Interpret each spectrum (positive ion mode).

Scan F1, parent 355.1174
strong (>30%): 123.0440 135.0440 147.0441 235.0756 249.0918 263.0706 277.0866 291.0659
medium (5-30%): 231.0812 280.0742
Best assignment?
Likely formula C20H18O6 ([M+H]+, ion C20H19O6+). tR 5.3 min.
Peak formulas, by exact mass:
- 263.0706: C17H11O3+ (loss of C3H8O3)
- 235.0756: C16H11O2+
- 147.0441: C9H7O2+
- 135.0440: C8H7O2+
- 123.0440: C7H7O2+

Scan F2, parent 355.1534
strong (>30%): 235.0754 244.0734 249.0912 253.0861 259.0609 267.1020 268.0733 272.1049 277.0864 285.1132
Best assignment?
Likely formula C21H22O5 ([M+H]+, ion C21H23O5+). tR 5.6 min.
Peak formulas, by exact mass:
- 268.0733: C16H12O4+•
- 267.1020: C17H15O3+ (loss of C4H8O2)
- 253.0861: C16H13O3+
- 249.0912: C17H13O2+
- 244.0734: C14H12O4+•
- 235.0754: C16H11O2+

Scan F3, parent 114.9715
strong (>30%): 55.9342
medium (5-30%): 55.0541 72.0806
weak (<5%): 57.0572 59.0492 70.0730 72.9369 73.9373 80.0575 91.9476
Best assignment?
Probably not a sample metabolite as such: iron adduct ion, FeC2H5NO+. tR 5.6 min.

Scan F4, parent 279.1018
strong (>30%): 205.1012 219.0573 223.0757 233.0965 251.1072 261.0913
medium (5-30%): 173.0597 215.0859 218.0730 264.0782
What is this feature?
Likely formula C18H14O3 ([M+H]+, ion C18H15O3+). tR 5.7 min.
Candidates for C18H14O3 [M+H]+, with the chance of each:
- Dihydrotanshinone i, Cc1cccc2c3c(ccc12)C1=C(C(=O)C3=O)C(C)CO1 11%
- something else 89%
Peak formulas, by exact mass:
- 264.0782: C17H12O3+•
- 261.0913: C18H13O2+ (loss of H2O)
- 233.0965: C17H13O+ (loss of CH2O2)
- 223.0757: C15H11O2+ (loss of C3H4O)
- 218.0730: C16H10O+•
- 215.0859: C17H11+ (loss of CH2O2 + H2O)
- 205.1012: C16H13+ (loss of C2H2O3)
- 173.0597: C11H9O2+

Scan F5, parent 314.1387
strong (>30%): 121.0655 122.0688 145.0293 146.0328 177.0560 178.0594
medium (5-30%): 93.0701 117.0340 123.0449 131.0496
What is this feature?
Ion formula C18H20NO4+; adduct and structure open. A better scan would help confirm this. tR 5.9 min.

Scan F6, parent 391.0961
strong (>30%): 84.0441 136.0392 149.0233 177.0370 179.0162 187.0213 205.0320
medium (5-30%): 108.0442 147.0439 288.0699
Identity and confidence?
Formula candidates: C18H19N2O6S+, score 0.59. The first would be C18H18N2O6S as [M+H]+. If C18H19N2O6S+: peaks explained: 205.0320 C11H9O2S+, 187.0213 C11H7OS+, 179.0162 C9H7O2S+, 177.0370 C10H9OS+, 149.0233 C8H5O3+, 147.0439 C9H7O2+, 136.0392 C7H6NO2+, 108.0442 C6H6NO+, 84.0441 C4H6NO+. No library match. tR 6.0 min.

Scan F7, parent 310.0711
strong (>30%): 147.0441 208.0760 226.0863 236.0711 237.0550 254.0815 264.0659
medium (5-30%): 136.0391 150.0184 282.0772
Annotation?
Likely formula C17H11NO5 ([M+H]+, ion C17H12NO5+). tR 6.0 min.
Peak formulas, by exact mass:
- 264.0659: C16H10NO3+ (loss of CH2O2)
- 254.0815: C15H12NO3+ (loss of C2O2)
- 237.0550: C15H9O3+ (loss of C2H3NO2)
- 236.0711: C15H10NO2+ (loss of C2H2O3)
- 226.0863: C14H12NO2+ (loss of C3O3)
- 208.0760: C14H10NO+
- 150.0184: C7H4NO3+
- 147.0441: C9H7O2+
- 136.0391: C7H6NO2+

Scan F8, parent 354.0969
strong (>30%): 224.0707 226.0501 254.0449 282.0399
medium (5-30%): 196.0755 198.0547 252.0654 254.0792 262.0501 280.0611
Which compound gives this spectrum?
Tentative composition C19H16NO6+. tR 6.0 min.
Peak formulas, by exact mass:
- 282.0399: C15H8NO5+ (loss of C4H8O)
- 254.0449: C14H8NO4+
- 252.0654: C15H10NO3+
- 226.0501: C13H8NO3+
- 224.0707: C14H10NO2+
- 198.0547: C12H8NO2+
- 196.0755: C13H10NO+

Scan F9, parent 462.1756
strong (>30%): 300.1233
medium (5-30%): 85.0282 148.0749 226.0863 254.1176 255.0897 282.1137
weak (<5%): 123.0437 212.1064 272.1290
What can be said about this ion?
Tentative composition C23H28NO9+. tR 6.1 min.
Peak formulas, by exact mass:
- 300.1233: C17H18NO4+
- 254.1176: C16H16NO2+
- 226.0863: C14H12NO2+
- 148.0749: C9H10NO+
- 123.0437: C7H7O2+
- 85.0282: C4H5O2+

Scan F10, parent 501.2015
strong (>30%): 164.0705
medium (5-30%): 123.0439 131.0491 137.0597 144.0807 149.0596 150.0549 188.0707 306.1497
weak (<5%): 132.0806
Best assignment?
Low-mass fragments fit 144.0807 C10H10N+, 137.0597 C8H9O2+, 123.0439 C7H7O2+. Formula: undetermined. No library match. tR 6.1 min.

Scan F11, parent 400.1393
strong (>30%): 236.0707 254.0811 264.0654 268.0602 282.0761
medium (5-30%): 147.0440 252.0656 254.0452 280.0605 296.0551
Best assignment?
Likely formula C21H21NO7 ([M+H]+, ion C21H22NO7+). tR 6.1 min.
Peak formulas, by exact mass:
- 296.0551: C16H10NO5+
- 282.0761: C16H12NO4+
- 280.0605: C16H10NO4+
- 268.0602: C15H10NO4+
- 264.0654: C16H10NO3+
- 254.0811: C15H12NO3+
- 254.0452: C14H8NO4+
- 252.0656: C15H10NO3+
- 236.0707: C15H10NO2+
- 147.0440: C9H7O2+

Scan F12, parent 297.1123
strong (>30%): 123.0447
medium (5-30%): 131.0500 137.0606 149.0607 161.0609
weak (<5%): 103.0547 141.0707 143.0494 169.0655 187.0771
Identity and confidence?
Tentative composition C18H17O4+. This ion alone may not settle the call. tR 6.1 min.
Peak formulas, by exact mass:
- 123.0447: C7H7O2+

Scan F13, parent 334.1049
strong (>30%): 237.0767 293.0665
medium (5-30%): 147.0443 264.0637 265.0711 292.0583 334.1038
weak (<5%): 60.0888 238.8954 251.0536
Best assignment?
Ion formula C18H17NNaO4+; adduct and structure open. This ion alone may not settle the call. tR 6.1 min.

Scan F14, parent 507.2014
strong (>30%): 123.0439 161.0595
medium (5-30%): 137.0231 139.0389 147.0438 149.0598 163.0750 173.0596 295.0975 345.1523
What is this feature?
Tentative composition C29H31O8+. tR 6.2 min.
Peak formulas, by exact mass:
- 173.0596: C11H9O2+
- 163.0750: C10H11O2+
- 161.0595: C10H9O2+
- 149.0598: C9H9O2+
- 147.0438: C9H7O2+
- 139.0389: C7H7O3+
- 137.0231: C7H5O3+
- 123.0439: C7H7O2+

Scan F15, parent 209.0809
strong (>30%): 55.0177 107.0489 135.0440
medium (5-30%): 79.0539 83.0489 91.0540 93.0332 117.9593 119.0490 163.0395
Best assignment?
Likely formula C11H12O4 ([M+H]+, ion C11H13O4+). tR 6.2 min.
Peak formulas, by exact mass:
- 163.0395: C9H7O3+ (loss of C2H6O)
- 135.0440: C8H7O2+ (loss of C3H6O2)
- 119.0490: C8H7O+ (loss of C3H6O3)
- 107.0489: C7H7O+
- 93.0332: C6H5O+
- 91.0540: C7H7+
- 83.0489: C5H7O+
- 79.0539: C6H7+
- 55.0177: C3H3O+

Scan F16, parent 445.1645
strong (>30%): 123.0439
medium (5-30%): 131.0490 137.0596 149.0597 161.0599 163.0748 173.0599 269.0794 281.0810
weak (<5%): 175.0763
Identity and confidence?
Likely formula C27H24O6 ([M+H]+, ion C27H25O6+). tR 6.2 min.
Peak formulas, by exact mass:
- 281.0810: C17H13O4+
- 269.0794: C16H13O4+
- 173.0599: C11H9O2+
- 163.0748: C10H11O2+
- 161.0599: C10H9O2+
- 149.0597: C9H9O2+
- 137.0596: C8H9O2+
- 131.0490: C9H7O+
- 123.0439: C7H7O2+

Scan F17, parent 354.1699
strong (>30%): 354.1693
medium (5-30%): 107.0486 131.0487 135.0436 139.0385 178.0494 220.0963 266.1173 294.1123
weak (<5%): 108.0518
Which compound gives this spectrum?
Tentative composition C21H24NO4+. tR 6.3 min.
Peak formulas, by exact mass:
- 354.1693: C21H24NO4+ (precursor)
- 294.1123: C18H16NO3+ (loss of C3H8O)
- 266.1173: C17H16NO2+ (loss of C4H8O2)
- 220.0963: C12H14NO3+
- 178.0494: C9H8NO3+
- 139.0385: C7H7O3+
- 135.0436: C8H7O2+
- 131.0487: C9H7O+
- 107.0486: C7H7O+

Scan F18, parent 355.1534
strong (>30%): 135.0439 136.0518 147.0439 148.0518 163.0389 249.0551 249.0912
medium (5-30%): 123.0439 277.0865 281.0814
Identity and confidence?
Low-mass fragments fit 123.0439 C7H7O2+. Formula: undetermined. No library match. tR 6.3 min.

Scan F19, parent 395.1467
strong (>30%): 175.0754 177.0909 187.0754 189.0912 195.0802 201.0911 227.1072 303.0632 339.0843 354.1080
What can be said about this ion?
Tentative composition C21H24NaO6+. tR 6.3 min.
Peak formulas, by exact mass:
- 339.0843: C17H16NaO6+ (loss of C4H8)
- 227.1072: C15H15O2+
- 201.0911: C13H13O2+
- 195.0802: C14H11O+
- 189.0912: C12H13O2+
- 187.0754: C12H11O2+
- 177.0909: C11H13O2+
- 175.0754: C11H11O2+

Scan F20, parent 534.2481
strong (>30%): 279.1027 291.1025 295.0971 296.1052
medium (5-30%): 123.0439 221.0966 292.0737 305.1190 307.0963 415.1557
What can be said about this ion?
Low-mass fragments fit 123.0439 C7H7O2+. Formula: undetermined. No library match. tR 6.4 min.

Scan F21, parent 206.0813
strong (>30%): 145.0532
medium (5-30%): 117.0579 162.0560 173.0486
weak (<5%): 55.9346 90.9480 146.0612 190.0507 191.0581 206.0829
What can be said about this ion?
Tentative composition C11H12NO3+. The call may need more than this one scan. tR 6.4 min.

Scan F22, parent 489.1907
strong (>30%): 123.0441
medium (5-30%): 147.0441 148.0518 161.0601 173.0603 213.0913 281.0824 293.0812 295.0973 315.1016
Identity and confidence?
Tentative composition C29H29O7+. tR 6.5 min.
Peak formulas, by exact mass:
- 315.1016: C21H15O3+
- 293.0812: C18H13O4+
- 213.0913: C14H13O2+
- 173.0603: C11H9O2+
- 161.0601: C10H9O2+
- 147.0441: C9H7O2+
- 123.0441: C7H7O2+

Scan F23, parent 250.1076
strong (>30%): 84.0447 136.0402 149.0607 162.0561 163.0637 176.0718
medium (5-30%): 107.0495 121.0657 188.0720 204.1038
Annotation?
Tentative composition C13H16NO4+. tR 6.6 min.

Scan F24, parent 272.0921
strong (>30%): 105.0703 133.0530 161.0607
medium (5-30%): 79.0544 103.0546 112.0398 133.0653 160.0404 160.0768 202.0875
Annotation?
Tentative composition C15H14NO4+. A better scan would help confirm this. tR 6.6 min.
Peak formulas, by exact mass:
- 133.0653: C9H9O+
- 112.0398: C5H6NO2+
- 105.0703: C8H9+
- 103.0546: C8H7+
- 79.0544: C6H7+

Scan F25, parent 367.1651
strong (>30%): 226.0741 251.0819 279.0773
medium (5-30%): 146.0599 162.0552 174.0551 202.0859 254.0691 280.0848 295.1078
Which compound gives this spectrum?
Likely formula C21H22N2O4 ([M+H]+, ion C21H23N2O4+). tR 6.6 min.
Peak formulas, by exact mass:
- 295.1078: C17H15N2O3+ (loss of C4H8O)
- 251.0819: C15H11N2O2+
- 226.0741: C13H10N2O2+•
- 202.0859: C12H12NO2+
- 174.0551: C10H8NO2+
- 162.0552: C9H8NO2+
- 146.0599: C9H8NO+

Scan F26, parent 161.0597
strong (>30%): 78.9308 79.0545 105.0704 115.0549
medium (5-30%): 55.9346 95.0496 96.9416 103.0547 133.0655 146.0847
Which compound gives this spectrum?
Tentatively 4-Methoxycinnamic acid, COc1ccc(C=CC(=O)O)cc1 (C10H10O3, [M+H-H2O]+). A better scan would help confirm this. tR 6.6 min.
Candidates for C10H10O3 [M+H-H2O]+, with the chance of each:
- 4-Methoxycinnamic acid, COc1ccc(C=CC(=O)O)cc1 54%
- 2-Methoxycinnamic acid, COc1ccccc1C=CC(=O)O 9%
- 3-Methoxycinnamic acid, COc1cccc(C=CC(=O)O)c1 8%
- 3-hydroxy-5-methoxy-2,3-dihydroinden-1-one, COc1ccc2c(c1)C(O)CC2=O 4%
- something else 25%
Peak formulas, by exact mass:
- 133.0655: C9H9O+ (loss of CO)
- 115.0549: C9H7+ (loss of CH2O2)
- 105.0704: C8H9+ (loss of C2O2)
- 103.0547: C8H7+ (loss of C2H2O2)
- 95.0496: C6H7O+ (loss of C4H2O)
- 79.0545: C6H7+ (loss of C4H2O2)

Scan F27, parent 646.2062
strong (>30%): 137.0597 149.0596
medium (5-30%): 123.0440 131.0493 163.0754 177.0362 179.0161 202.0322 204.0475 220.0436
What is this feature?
Low-mass fragments fit 137.0597 C8H9O2+, 123.0440 C7H7O2+. Formula: undetermined. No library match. tR 6.7 min.

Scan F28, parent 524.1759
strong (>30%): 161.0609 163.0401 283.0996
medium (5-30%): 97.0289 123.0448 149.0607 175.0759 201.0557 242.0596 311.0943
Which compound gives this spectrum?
Tentative composition C24H30NO12+. tR 6.7 min.

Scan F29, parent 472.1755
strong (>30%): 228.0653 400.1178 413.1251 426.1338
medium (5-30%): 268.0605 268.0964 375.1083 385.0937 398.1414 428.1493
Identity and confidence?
Tentative composition C28H26NO6+. tR 6.8 min.
Peak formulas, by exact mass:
- 428.1493: C26H22NO5+ (loss of C2H4O)
- 426.1338: C26H20NO5+ (loss of C2H6O)
- 413.1251: C25H19NO5+•
- 400.1178: C24H18NO5+ (loss of C4H8O)
- 385.0937: C23H15NO5+•
- 268.0964: C16H14NO3+
- 268.0605: C15H10NO4+
- 228.0653: C13H10NO3+

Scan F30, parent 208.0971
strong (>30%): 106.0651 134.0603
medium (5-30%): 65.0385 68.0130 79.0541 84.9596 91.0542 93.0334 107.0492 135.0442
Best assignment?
Likely formula C11H13NO3 ([M+H]+, ion C11H14NO3+). tR 6.8 min.
Peak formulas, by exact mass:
- 135.0442: C8H7O2+ (loss of C3H7NO)
- 134.0603: C8H8NO+ (loss of C3H6O2)
- 107.0492: C7H7O+
- 106.0651: C7H8N+
- 93.0334: C6H5O+
- 91.0542: C7H7+
- 79.0541: C6H7+
- 68.0130: C3H2NO+
- 65.0385: C5H5+

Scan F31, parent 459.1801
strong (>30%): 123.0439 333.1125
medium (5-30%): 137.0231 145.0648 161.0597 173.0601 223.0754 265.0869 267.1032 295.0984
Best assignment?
Low-mass fragments fit 123.0439 C7H7O2+. Formula: undetermined. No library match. tR 6.9 min.

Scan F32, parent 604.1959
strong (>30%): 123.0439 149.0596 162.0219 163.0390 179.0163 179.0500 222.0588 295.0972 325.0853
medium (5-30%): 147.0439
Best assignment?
Low-mass fragments fit 123.0439 C7H7O2+. Formula: undetermined. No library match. tR 7.0 min.

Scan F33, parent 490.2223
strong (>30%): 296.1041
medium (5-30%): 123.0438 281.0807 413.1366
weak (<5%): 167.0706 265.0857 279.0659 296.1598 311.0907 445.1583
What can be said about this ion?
Tentative composition C29H32NO6+. tR 7.0 min.
Peak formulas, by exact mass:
- 413.1366: C26H21O5+ (loss of C3H11NO)
- 311.0907: C18H15O5+
- 296.1041: C18H16O4+•
- 281.0807: C17H13O4+
- 123.0438: C7H7O2+

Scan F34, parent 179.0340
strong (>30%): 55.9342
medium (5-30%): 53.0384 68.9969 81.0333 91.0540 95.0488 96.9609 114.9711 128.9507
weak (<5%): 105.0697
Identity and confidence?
Tentative composition C9H7O4+. Some main peaks are unassigned, so the spectrum may be mixed. tR 7.0 min.

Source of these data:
Source: Piper
Mass spectrometer: Orbitrap ID-X
Preparation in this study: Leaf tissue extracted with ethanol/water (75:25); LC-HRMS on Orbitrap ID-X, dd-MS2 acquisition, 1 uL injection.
Sample: material: leaf; method: LC-HRMS Orbitrap ID-X, dd-MS2, 1 uL injection; extract: ethanol/water 75:25
Data set: Piper Plants LC-HRMS Screening
Tags: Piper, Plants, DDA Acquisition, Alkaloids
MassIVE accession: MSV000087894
